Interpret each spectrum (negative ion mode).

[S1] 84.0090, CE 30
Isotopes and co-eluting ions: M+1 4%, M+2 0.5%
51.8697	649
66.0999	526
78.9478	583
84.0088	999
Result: Tentative composition C3H2NO2-. May be an in-source fragment. Much of the strong signal is not assigned to this ion. Elutes at 890 s.

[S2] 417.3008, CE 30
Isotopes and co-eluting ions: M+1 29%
102.8804	8
150.0685	94	C9H10O2-•
163.0763	784	C10H11O2-
164.0797	24
253.2174	41	C16H29O2-
373.6914	8
399.2915	47	C26H39O3-
402.2771	21
417.3006	999	precursor
Result: [M-H]- of C26H42O4; a weak lead is 11'-Carboxy-alpha-chromanol, Cc1c(C)c2c(c(C)c1O)CCC(C)(CCCC(C)CCCC(C)CCC(=O)O)O2 or something close to it. Estimated probability 0.51. Elutes at 875 s.
Structure candidates for C26H42O4 [M-H]-, most likely first: 11'-Carboxy-alpha-chromanol, Cc1c(C)c2c(c(C)c1O)CCC(C)(CCCC(C)CCCC(C)CCC(=O)O)O2 (51%) | something else (49%)

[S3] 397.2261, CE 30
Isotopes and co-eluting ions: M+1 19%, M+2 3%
68.0635	76
79.9573	15
96.9600	263	HO4S-
122.9757	26	C2H3O4S-
359.3225	13
397.2262	999	precursor
Result: Tentative composition C18H37O7S-. This scan alone may not settle the call. Estimated probability 0.86. Elutes at 892 s.
Structure candidates for C18H38O7S [M-H]-, most likely first: 2-[2-(2-dodecoxyethoxy)ethoxy]ethyl hydrogen sulfate, CCCCCCCCCCCCOCCOCCOCCOS(=O)(=O)O (38%) | 9,10,18-trihydroxyoctadecan-8-yl hydrogen sulfate, CCCCCCCC(OS(=O)(=O)O)C(O)C(O)CCCCCCCCO (3%) | something else (59%)

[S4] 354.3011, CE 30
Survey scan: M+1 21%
55.0065	14
56.9199	13
61.9068	15
90.9770	15
96.9599	27
99.9260	18
130.0871	999	C6H12NO2-
131.0917	22
187.1881	16
250.8086	16
310.3108	85	C20H40NO-
354.3011	882	precursor
Result: Likely formula C21H41NO3 ([M-H]-, ion C21H40NO3-). Class: Carboxylic acids and derivatives. Estimated probability 0.74. Elutes at 879 s.
Structure candidates for C21H41NO3 [M-H]-, most likely first: 3-methyl-2-(pentadecanoylamino)pentanoic acid, CCCCCCCCCCCCCCC(=O)NC(C(=O)O)C(C)CC (11%) | 4-methyl-2-(pentadecanoylamino)pentanoic acid, CCCCCCCCCCCCCCC(=O)NC(CC(C)C)C(=O)O (in silico) (5%) | something else (84%)

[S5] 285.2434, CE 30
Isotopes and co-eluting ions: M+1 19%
59.0138	999	C2H3O2-
67.8356	19
67.8395	12
97.4410	16
285.2431	927	precursor
Result: Ion formula C17H33O3-; adduct and structure open. This scan alone may not settle the call. Estimated probability 0.98. Elutes at 866 s.

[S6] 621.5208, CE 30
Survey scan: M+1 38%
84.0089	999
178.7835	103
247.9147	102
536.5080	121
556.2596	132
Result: Candidate ion formulas, none certain: C37H69N2O5- (score 0.49, explains 57%). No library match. Elutes at 863 s.

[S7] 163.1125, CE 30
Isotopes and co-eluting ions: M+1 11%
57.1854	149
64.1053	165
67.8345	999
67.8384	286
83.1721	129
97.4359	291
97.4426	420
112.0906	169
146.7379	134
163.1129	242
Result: Ion formula C11H15O-; adduct and structure open. May be an in-source fragment. Much of the strong signal is not assigned to this ion. Elutes at 876 s.

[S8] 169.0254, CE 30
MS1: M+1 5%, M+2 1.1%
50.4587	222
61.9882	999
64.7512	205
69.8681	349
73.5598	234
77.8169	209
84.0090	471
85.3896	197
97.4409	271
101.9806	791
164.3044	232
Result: Tentative composition C6H5N2O4-. Much of the strong signal is not assigned to this ion. Elutes at 900 s.

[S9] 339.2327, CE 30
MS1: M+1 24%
163.1126	999	C11H15O- (piece *c1cc(C)cc(C(C)(C)C)c1O)
164.1158	39
339.2325	836	precursor
Result: Likely 2,2`-Methylenebis(6-tert-butyl-p-cresol), Cc1cc(Cc2cc(C)cc(C(C)(C)C)c2O)c(O)c(C(C)(C)C)c1 (C23H32O2, [M-H]-). Estimated probability 0.88. Elutes at 874 s.
Structure candidates for C23H32O2 [M-H]-, most likely first: 2,2`-Methylenebis(6-tert-butyl-p-cresol), Cc1cc(Cc2cc(C)cc(C(C)(C)C)c2O)c(O)c(C(C)(C)C)c1 (88%) | something else (12%)

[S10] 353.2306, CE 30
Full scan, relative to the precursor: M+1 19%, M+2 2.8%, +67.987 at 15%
59.0138	984	C2H3O2-
65.9818	19
96.9597	23
108.9903	90
127.0011	54
285.2104	39
285.2430	999
286.2463	61
341.1442	19
353.2313	979	precursor
Result: Tentative composition C20H33O5-. Estimated probability 0.60. Elutes at 867 s.

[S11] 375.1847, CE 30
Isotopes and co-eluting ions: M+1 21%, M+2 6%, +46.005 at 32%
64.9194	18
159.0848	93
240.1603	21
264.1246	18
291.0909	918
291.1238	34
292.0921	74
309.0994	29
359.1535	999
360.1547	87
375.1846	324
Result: Candidate ion formulas, none certain: C20H28N2O3P- (score 0.60, explains 58%). Top candidate: [M-H]- of C20H29N2O3P. If C20H28N2O3P-: peaks explained: 359.1535 C19H24N2O3P-, 291.0909 C14H16N2O3P-. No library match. Elutes at 895 s.

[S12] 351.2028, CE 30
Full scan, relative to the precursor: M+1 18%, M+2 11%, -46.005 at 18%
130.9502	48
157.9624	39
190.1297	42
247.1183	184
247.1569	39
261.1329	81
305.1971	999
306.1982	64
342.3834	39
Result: Neutral losses: CH2O2 to 305.1971. Candidate ion formulas, none certain: C16H31O8- (score 0.90, explains 48%). If C16H31O8-: fragments: 305.1971 C15H29O6-, 247.1183 C11H19O6-. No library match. Elutes at 864 s.

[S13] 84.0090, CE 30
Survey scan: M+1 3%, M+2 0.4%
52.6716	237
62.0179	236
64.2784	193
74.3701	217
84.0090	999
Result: Tentative composition C3H2NO2-. May be an in-source fragment. Elutes at 875 s.

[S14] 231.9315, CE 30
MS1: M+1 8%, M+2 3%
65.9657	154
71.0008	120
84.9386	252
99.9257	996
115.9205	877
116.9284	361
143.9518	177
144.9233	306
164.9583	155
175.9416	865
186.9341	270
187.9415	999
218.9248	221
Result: Likely inorganic or metal-containing ion. Estimated probability 0.80. Elutes at 886 s.

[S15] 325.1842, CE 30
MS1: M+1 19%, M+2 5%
183.0118	96	C8H7O3S-
184.0201	8
191.9033	7
325.1842	999	precursor
Result: [M-H]- of C18H30O3S; a weak lead is Dodecylbenzenesulfonic acid, CCCCCCCCCCCCc1ccc(S(=O)(=O)O)cc1 or something close to it. Estimated probability 0.52. Elutes at 904 s.
Structure candidates for C18H30O3S [M-H]-, most likely first: Dodecylbenzenesulfonic acid, CCCCCCCCCCCCc1ccc(S(=O)(=O)O)cc1 (36%) | 4-dodecan-3-ylbenzenesulfonic acid, CCCCCCCCCC(CC)c1ccc(S(=O)(=O)O)cc1 (6%) | something else (58%)

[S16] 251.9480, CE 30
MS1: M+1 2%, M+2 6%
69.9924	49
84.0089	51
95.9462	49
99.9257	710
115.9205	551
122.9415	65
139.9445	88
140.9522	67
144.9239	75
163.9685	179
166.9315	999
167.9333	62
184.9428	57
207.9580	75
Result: Likely inorganic or metal-containing ion. Estimated probability 0.80. Elutes at 876 s.

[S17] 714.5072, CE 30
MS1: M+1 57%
78.9592	37
130.9461	30
137.9139	30
152.9955	192	C3H6O5P-
255.2325	999	C16H31O2-
318.1165	34
458.2642	45
490.4749	34
550.1880	29
646.2894	35
714.5068	614	precursor
Result: Likely formula C39H74NO8P ([M-H]-, ion C39H73NO8P-). Estimated probability 0.98. Elutes at 894 s.
Structure candidates for C39H74NO8P [M-H]-, most likely first: LNAPE 16:0/N-18:2, CCCCCC=CCC=CCCCCCCCC(=O)NCCOP(=O)(O)OCC(O)COC(=O)CCCCCCCCCCCCCCC (17%) | CCCC=CCC=CCCCCCCCC(=O)NCCOP(=O)(O)OCC(O)COC(=O)CCCCCCCCCCCCCCCCC (4%) | CCCCC=CCC=CCCCCCCCC(=O)NCCOP(=O)(O)OCC(O)COC(=O)CCCCCCCCCCCCCCCC (4%) | CCCCCCC=CCC=CCCCCCCCC(=O)NCCOP(=O)(O)OCC(O)COC(=O)CCCCCCCCCCCCCC (4%) | something else (71%)

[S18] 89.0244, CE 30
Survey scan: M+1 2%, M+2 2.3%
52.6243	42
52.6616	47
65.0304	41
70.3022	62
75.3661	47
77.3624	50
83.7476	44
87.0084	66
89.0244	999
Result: Ion formula C3H5O3-; adduct and structure open. This scan alone may not settle the call. Elutes at 867 s.

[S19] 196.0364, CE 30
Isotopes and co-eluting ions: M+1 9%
59.9402	263
84.0089	999	C3H2NO2-
117.8577	313
128.0359	346	C5H6NO3-
138.9346	298
153.1164	390
Result: Likely formula C7H7N3O4 ([M-H]-, ion C7H6N3O4-). Estimated probability 0.74. Elutes at 863 s.
Structure candidates for C7H7N3O4 [M-H]-, most likely first: 4-amino-2,6-dinitrotoluene, Cc1c([N+](=O)[O-])cc(N)cc1[N+](=O)[O-] (21%) | nihydrazone, CC(=O)NN=Cc1ccc([N+](=O)[O-])o1 (6%) | 2-Methyl-3,5-dinitroaniline, Cc1c(N)cc([N+](=O)[O-])cc1[N+](=O)[O-] (3%) | something else (70%)

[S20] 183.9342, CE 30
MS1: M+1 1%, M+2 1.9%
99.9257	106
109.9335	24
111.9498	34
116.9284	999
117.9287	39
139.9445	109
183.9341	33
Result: Likely inorganic or metal-containing ion. Estimated probability 0.80. Elutes at 890 s.

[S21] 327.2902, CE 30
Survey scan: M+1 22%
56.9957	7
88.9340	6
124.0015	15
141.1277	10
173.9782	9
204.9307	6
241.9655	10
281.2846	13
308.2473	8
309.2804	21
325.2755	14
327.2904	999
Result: Ion formula C20H39O3-; adduct and structure open. Elutes at 873 s.

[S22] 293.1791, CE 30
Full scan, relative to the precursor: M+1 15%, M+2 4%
79.9576	8
96.9600	438	HO4S-
212.9774	5
213.9085	6
221.1547	14
236.1068	12
293.1791	999	precursor
Result: Likely formula C14H30O4S ([M-H]-, ion C14H29O4S-). Class: Organic sulfuric acids and derivatives. Estimated probability 0.98. Elutes at 887 s.
Structure candidates for C14H30O4S [M-H]-, most likely first: Myristyl sulfate, CCCCCCCCCCCCCCOS(=O)(=O)O (30%) | sodium-tetradecyl-sulfate, CCCCC(CC)CCC(CC(C)C)OS(=O)(=O)O (11%) | something else (59%)

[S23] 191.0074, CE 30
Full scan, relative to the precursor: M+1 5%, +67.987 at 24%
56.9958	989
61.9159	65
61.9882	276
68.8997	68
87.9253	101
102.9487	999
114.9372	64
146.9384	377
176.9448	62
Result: Tentative composition C6H4N2NaO4-. Another ion of the same compound would help confirm this. Much of the strong signal is not assigned to this ion. Elutes at 862 s.

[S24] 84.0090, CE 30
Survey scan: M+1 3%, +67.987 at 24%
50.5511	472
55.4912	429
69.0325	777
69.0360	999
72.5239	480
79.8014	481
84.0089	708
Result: Tentative composition C3H2NO2-. May be an in-source fragment. Much of the strong signal is not assigned to this ion. Elutes at 860 s.

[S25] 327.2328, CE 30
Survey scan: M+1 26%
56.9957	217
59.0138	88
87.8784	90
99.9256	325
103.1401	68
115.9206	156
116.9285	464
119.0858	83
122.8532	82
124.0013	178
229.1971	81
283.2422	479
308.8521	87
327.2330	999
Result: A weak lead: FA 22:6, C22H32O2, [M-H]-. Elutes at 871 s.

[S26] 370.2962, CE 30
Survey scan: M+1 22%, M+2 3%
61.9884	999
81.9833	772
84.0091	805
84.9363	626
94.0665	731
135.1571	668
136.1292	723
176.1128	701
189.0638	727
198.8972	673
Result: Ion formula C21H40NO4-; adduct and structure open. Much of the strong signal is not assigned to this ion. Elutes at 874 s.

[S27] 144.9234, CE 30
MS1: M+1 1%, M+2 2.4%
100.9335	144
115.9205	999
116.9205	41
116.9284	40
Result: Likely inorganic or metal-containing ion. Estimated probability 0.80. Elutes at 896 s.

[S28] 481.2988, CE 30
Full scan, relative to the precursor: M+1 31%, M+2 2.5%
67.9432	14
96.9599	722	HO4S-
481.2989	999	precursor
Result: Tentative composition C27H45O5S-. Estimated probability 0.67. Elutes at 885 s.
Structure candidates for C27H46O5S [M-H]-, most likely first: larsucosterol, CC(CCCC(C)(C)O)C1CCC2C3CC=C4CC(OS(=O)(=O)O)CCC4(C)C3CCC12C (16%) | hydroxycholesterol 24-sulfate, CC(C)C(CCC(C)C1CCC2C3CC=C4CC(O)CCC4(C)C3CCC12C)OS(=O)(=O)O (6%) | hydroxycholesterol 3-sulfate, CC(C)C(O)CCC(C)C1CCC2C3CC=C4CC(OS(=O)(=O)O)CCC4(C)C3CCC12C (5%) | something else (73%)

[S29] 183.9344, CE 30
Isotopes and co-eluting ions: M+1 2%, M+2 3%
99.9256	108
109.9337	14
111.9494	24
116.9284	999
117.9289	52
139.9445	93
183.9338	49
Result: Likely inorganic or metal-containing ion. Estimated probability 0.80. Elutes at 858 s.

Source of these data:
Mass spectrometer: Thermo Scientific Q Exactive Plus
